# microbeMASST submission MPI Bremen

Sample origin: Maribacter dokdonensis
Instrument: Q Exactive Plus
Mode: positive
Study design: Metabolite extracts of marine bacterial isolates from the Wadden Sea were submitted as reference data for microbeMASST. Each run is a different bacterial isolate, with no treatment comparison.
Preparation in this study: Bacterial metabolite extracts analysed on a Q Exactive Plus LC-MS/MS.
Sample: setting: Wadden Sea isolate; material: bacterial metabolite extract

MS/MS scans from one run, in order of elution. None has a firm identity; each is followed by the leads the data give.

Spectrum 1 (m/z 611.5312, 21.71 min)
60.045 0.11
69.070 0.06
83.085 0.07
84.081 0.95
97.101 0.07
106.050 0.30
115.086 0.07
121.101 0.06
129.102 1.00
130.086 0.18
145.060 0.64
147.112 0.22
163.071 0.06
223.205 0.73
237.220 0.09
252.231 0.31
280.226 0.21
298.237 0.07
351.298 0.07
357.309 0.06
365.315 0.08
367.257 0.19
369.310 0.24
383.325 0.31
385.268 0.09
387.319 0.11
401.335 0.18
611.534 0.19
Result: Tentatively 5-amino-2-(9-undecanoyloxyicosanoylamino)pentanoic acid, CCCCCCCCCCCC(CCCCCCCC(=O)NC(CCCN)C(=O)O)OC(=O)CCCCCCCCCC or a related isomer (C36H70N2O5, [M+H]+). Likely class: Carboxylic acids and derivatives.
Annotated peaks: 60.045 C2H6NO+; 69.070 C5H9+; 83.085 C6H11+; 84.081 C5H10N+; 97.101 C7H13+; 106.050 C3H8NO3+; 115.086 C5H11N2O+; 121.101 C9H13+; 129.102 C6H13N2O+; 130.086 C6H12NO2+; 145.060 C5H9N2O3+; 147.112 C6H15N2O2+; 163.071 C5H11N2O4+; 223.205 C15H27O+; 237.220 C16H29O+; 252.231 C16H30NO+; 280.226 C17H30NO2+; 298.237 C17H32NO3+; 357.309 C20H41N2O3+; 365.315 C22H41N2O2+; 369.310 C21H41N2O3+; 383.325 C22H43N2O3+; 385.268 C20H37N2O5+; 611.534 C36H71N2O5+ (precursor)

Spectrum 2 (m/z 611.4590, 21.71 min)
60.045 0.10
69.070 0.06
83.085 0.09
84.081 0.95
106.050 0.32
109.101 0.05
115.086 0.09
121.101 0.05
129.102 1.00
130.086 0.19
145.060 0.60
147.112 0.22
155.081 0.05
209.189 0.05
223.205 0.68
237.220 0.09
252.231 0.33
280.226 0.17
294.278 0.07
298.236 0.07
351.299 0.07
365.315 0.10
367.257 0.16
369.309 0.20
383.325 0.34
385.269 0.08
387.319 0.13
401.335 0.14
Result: Tentatively CCCCC=CCCCCCCCC(=O)OC(CCCCCCC)CCCCCCC(=O)NCC(=O)NC(CO)C(=O)O or a related isomer (C34H62N2O7, [M+H]+). Likely class: Carboxylic acids and derivatives.
Structure candidates for C34H62N2O7 [M+H]+, most likely first: CCCCC=CCCCCCCCC(=O)OC(CCCCCCC)CCCCCCC(=O)NCC(=O)NC(CO)C(=O)O: 25%; not listed: 75%
Annotated peaks: 60.045 C2H6NO+; 69.070 C5H9+; 83.085 C6H11+; 84.081 C5H10N+; 106.050 C3H8NO3+; 109.101 C8H13+; 115.086 C5H11N2O+; 121.101 C9H13+; 129.102 C6H13N2O+; 130.086 C6H12NO2+; 145.060 C5H9N2O3+; 147.112 C6H15N2O2+; 155.081 C7H11N2O2+; 223.205 C15H27O+; 252.231 C16H30NO+; 280.226 C17H30NO2+; 294.278 C19H36NO+; 298.236 C17H32NO3+; 351.299 C21H39N2O2+; 365.315 C22H41N2O2+; 369.309 C21H41N2O3+; 383.325 C22H43N2O3+; 385.269 C20H37N2O5+

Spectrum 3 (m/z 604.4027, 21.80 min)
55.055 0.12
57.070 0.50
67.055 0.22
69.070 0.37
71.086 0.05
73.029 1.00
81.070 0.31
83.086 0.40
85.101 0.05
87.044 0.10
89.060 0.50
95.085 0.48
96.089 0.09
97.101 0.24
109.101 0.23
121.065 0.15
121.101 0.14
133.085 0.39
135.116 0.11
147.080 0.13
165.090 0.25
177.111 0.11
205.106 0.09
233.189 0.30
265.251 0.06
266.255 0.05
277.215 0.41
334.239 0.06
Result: Best ion formula, uncertain: C31H58NO10+.
Structure candidates for C31H54O10 [M+NH4]+, most likely first: CC(C)(C)CC(C)(C)c1ccc(OCCOCCOCCOCCOCCOCCOCCOCCOC=O)cc1 (in silico): 17%; not listed: 83%
Annotated peaks: 55.055 C4H7+; 57.070 C4H9+; 67.055 C5H7+; 69.070 C5H9+; 71.086 C5H11+; 73.029 C3H5O2+; 81.070 C6H9+; 83.086 C6H11+; 85.101 C6H13+; 87.044 C4H7O2+; 89.060 C4H9O2+; 95.085 C7H11+; 97.101 C7H13+; 109.101 C8H13+; 121.065 C8H9O+; 121.101 C9H13+; 133.085 C6H13O3+; 135.116 C10H15+; 147.080 C10H11O+; 165.090 C10H13O2+; 177.111 C8H17O4+; 205.106 C9H17O5+; 233.189 C16H25O+; 265.251 C18H33O+; 277.215 C18H29O2+

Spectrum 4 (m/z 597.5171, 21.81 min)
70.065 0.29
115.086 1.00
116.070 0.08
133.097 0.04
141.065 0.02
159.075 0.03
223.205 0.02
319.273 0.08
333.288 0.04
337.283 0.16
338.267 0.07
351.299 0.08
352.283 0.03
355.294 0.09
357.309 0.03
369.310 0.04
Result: C35H69N2O5+; most likely C35H68N2O5 as [M+H]+. No structure assigned. Likely class: Carboxylic acids and derivatives.
Structure candidates for C35H68N2O5 [M+H]+, most likely first: CCCCCCCCCCCCC(CC(=O)NC(CCCN)C(=O)O)OC(=O)CCCCCCCCCCCC(C)C (in silico): 10%; CC(C)CCCCCCCCCCCC(=O)OC(CCCCCCCCCC(C)C)CC(=O)NC(CCCN)C(=O)O (in silico): 5%; CCCCCCCCCCCCCCC(=O)OC(CCCCCCC)CCCCCCC(=O)NC(CCCN)C(=O)O: 3%; 5-amino-2-(9-undecanoyloxynonadecanoylamino)pentanoic acid, CCCCCCCCCCC(=O)OC(CCCCCCCCCC)CCCCCCCC(=O)NC(CCCN)C(=O)O: 3%; not listed: 79%
Annotated peaks: 70.065 C4H8N+; 115.086 C5H11N2O+; 116.070 C5H10NO2+; 319.273 C20H35N2O+; 337.283 C20H37N2O2+; 338.267 C20H36NO3+; 351.299 C21H39N2O2+; 355.294 C20H39N2O3+; 369.310 C21H41N2O3+

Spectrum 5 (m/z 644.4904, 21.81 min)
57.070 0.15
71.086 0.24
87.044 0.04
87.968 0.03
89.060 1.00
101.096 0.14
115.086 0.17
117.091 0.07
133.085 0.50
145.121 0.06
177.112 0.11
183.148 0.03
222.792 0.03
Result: Tentatively CCCCCCCCCCCCOCCOCCOCCOCCOCCOCCOCCOCCOCCOCCO or a related isomer (C32H66O11, [M+NH4]+). Likely class: Organooxygen compounds.
Structure candidates for C32H66O11 [M+NH4]+, most likely first: CCCCCCCCCCCCOCCOCCOCCOCCOCCOCCOCCOCCOCCOCCO: 50%; not listed: 50%
Annotated peaks: 57.070 C4H9+; 71.086 C5H11+; 89.060 C4H9O2+; 101.096 C6H13O+; 117.091 C6H13O2+; 133.085 C6H13O3+; 145.121 C8H17O2+; 177.112 C8H17O4+

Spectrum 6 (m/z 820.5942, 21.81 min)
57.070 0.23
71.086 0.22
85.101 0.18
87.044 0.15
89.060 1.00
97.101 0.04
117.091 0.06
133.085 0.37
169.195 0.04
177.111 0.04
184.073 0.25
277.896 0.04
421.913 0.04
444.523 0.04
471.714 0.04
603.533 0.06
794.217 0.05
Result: C40H86NO15+; most likely C40H82O15 as [M+NH4]+. No structure assigned.
Structure candidates for C40H82O15 [M+NH4]+, most likely first: CCCCCCCCCCCCOCCOCCOCCOCCOCCOCCOCCOCCOCCOCCOCCOCCOCCOCCO: 30%; not listed: 70%
Annotated peaks: 57.070 C4H9+; 71.086 C5H11+; 85.101 C6H13+; 87.044 C4H7O2+; 89.060 C4H9O2+; 97.101 C7H13+; 117.091 C6H13O2+; 133.085 C6H13O3+; 177.111 C8H17O4+; 184.073 C9H12O4+•

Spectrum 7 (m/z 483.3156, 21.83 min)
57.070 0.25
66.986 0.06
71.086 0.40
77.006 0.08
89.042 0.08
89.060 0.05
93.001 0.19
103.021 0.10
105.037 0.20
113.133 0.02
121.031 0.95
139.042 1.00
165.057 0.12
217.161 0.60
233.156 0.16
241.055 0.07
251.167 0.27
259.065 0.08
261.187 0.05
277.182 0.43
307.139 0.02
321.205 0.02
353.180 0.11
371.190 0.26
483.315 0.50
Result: Best ion formula, uncertain: C24H51O5S2+.
Structure candidates for C24H50O5S2 [M+H]+, most likely first: CCCCC(CC)COCCS(=O)CCOCCS(=O)CCOCC(CC)CCCC (in silico): 9%; CCCCCCCCOCCS(=O)CCOCCS(=O)CCOCCCCCCCC (in silico): 3%; not listed: 88%
Annotated peaks: 57.070 C4H9+; 66.986 H3O2S+; 71.086 C5H11+; 77.006 C2H5OS+; 89.042 C4H9S+; 93.001 C2H5O2S+; 103.021 C4H7OS+; 105.037 C4H9OS+; 121.031 C4H9O2S+; 139.042 C4H11O3S+; 165.057 C6H13O3S+; 217.161 C12H25OS+; 233.156 C12H25O2S+; 241.055 C8H17O4S2+; 251.167 C12H27O3S+; 259.065 C8H19O5S2+; 261.187 C14H29O2S+; 353.180 C16H33O4S2+; 483.315 C24H51O5S2+ (precursor)

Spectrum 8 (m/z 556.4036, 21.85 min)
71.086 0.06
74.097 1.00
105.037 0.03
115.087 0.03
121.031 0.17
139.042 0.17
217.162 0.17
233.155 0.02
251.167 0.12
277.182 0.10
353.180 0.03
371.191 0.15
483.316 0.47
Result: Small ions: 74.097 C4H12N+, 71.086 C5H11+.
